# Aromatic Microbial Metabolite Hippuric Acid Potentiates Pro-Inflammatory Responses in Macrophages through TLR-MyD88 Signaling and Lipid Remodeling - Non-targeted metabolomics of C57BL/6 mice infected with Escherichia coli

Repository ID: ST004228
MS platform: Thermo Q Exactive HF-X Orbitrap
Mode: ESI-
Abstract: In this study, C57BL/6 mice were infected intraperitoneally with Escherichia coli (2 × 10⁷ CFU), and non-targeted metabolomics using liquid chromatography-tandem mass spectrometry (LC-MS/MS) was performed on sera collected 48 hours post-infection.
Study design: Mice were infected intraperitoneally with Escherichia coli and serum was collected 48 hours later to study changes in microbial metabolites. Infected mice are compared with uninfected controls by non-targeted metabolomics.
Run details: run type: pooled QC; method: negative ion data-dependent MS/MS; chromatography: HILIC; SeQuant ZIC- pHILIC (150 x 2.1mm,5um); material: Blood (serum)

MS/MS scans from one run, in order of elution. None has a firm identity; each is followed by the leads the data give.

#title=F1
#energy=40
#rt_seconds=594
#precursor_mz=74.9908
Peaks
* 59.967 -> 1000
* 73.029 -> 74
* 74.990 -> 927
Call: Likely formula C2H4OS ([M-H]-, ion C2H3OS-). (p = 0.88) The spectrum may be mixed.
Ranked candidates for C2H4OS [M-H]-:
0.43 Thioacetic acid, CC(=O)S
0.57 something else

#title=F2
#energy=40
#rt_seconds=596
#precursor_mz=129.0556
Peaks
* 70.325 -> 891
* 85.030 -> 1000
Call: Likely formula C6H10O3 ([M-H]-, ion C6H9O3-). This scan alone may not settle the call. (p = 0.84) The spectrum may be mixed.
Peak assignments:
85.030: C4H5O2- (loss of C2H4O)
Ranked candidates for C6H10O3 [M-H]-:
0.33 4-methyl-2-oxopentanoic acid, CC(C)CC(=O)C(=O)O
0.04 2-Oxohexanoic acid, CCCCC(=O)C(=O)O
0.63 something else

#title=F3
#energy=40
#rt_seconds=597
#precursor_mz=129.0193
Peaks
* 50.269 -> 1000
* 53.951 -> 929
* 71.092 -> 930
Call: Ion formula probably C5H5O4-. This scan alone may not settle the call. The spectrum may be mixed.

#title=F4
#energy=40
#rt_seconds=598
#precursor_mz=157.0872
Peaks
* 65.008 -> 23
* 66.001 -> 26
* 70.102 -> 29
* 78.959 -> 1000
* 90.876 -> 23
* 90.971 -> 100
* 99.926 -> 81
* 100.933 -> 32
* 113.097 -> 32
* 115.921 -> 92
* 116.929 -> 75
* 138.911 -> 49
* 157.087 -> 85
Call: Reads as inorganic or metal-containing ion. (p = 0.80) The spectrum may be mixed.

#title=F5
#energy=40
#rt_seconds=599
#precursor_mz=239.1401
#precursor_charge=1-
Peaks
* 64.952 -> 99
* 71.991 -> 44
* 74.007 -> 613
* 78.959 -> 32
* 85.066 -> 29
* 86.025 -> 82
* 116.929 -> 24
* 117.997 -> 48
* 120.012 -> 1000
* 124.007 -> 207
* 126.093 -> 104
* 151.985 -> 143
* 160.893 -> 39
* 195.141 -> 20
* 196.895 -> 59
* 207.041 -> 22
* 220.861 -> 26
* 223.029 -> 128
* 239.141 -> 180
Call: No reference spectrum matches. No formula scored well. The spectrum may be mixed.

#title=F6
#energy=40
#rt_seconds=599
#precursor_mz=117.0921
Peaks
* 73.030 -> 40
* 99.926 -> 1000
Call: Ion formula probably C6H13O2-. The spectrum may be mixed.

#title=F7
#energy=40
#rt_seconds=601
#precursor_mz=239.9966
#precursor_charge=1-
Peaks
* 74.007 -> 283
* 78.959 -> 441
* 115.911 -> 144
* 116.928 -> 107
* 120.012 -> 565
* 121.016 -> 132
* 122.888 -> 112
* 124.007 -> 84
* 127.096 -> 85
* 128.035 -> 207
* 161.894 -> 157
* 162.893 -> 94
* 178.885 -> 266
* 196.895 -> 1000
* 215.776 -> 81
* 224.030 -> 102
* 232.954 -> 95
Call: Reads as inorganic or metal-containing ion. (p = 0.65)

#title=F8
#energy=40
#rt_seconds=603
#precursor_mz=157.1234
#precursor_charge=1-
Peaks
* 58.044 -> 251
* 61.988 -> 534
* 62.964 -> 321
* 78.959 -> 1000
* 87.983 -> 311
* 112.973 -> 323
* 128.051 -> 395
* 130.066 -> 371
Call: Ion formula probably C9H17O2-. Much of the strong signal is not assigned to this ion.

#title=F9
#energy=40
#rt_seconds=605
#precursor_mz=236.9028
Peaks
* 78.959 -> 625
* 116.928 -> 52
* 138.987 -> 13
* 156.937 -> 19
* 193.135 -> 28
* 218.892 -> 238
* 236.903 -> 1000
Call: Reads as inorganic or metal-containing ion. (p = 0.80) The spectrum may be mixed.

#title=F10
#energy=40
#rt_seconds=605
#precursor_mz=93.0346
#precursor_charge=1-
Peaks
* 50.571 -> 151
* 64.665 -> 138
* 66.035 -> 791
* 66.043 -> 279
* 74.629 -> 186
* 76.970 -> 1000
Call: Ion formula probably C6H5O-. Much of the strong signal is not assigned to this ion.

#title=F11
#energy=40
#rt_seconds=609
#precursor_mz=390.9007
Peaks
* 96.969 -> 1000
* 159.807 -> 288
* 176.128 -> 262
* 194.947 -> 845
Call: Reads as inorganic or metal-containing ion. (p = 0.65)

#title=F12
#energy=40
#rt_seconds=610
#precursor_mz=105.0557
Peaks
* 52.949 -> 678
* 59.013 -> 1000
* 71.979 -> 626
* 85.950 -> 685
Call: Likely formula C4H10O3 ([M-H]-, ion C4H9O3-). Much of the strong signal is not assigned to this ion.

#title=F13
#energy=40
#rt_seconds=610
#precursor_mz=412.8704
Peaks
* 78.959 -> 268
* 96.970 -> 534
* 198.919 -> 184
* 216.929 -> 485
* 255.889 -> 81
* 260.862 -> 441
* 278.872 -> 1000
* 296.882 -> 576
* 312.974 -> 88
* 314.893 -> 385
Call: Reads as inorganic or metal-containing ion. (p = 0.80) The spectrum may be mixed.

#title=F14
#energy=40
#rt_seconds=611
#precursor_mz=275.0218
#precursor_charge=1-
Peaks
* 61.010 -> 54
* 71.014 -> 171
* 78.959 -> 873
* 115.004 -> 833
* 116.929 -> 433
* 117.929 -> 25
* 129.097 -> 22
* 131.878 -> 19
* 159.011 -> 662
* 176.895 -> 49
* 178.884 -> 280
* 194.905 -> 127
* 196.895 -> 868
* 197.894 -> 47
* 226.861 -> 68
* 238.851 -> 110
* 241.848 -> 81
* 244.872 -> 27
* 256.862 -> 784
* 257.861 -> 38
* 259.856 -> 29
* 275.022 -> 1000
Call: Reads as inorganic or metal-containing ion. (p = 0.80) The spectrum may be mixed.

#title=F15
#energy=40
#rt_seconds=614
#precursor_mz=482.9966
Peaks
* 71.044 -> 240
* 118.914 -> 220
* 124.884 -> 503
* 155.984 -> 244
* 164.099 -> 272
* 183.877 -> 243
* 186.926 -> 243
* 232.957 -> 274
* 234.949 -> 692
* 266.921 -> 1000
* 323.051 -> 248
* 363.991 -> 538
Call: Reads as inorganic or metal-containing ion. (p = 0.65)

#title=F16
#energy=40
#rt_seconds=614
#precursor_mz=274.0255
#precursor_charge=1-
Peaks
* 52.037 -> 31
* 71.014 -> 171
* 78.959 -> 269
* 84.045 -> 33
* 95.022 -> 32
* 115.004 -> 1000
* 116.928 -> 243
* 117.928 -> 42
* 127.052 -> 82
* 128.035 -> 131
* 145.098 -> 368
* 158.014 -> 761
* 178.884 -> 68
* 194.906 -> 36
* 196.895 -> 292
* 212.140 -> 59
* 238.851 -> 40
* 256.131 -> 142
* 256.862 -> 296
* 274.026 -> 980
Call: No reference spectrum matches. No formula scored well.

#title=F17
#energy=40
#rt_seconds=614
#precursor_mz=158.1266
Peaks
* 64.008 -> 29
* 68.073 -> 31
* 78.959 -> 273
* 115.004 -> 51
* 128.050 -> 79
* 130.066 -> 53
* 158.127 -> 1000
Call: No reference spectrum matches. No formula scored well.

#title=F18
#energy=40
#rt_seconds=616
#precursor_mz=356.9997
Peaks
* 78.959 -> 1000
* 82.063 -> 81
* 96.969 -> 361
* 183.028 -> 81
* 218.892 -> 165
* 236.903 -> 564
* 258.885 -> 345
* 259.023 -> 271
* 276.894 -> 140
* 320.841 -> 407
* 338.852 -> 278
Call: Likely formula C6H16O13P2 ([M-H]-, ion C6H15O13P2-). Much of the strong signal is not assigned to this ion.

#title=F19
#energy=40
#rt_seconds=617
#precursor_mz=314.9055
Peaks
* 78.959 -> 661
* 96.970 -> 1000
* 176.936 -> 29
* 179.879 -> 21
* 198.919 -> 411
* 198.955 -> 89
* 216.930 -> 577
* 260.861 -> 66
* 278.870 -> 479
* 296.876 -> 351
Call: Reads as inorganic or metal-containing ion. (p = 0.80)
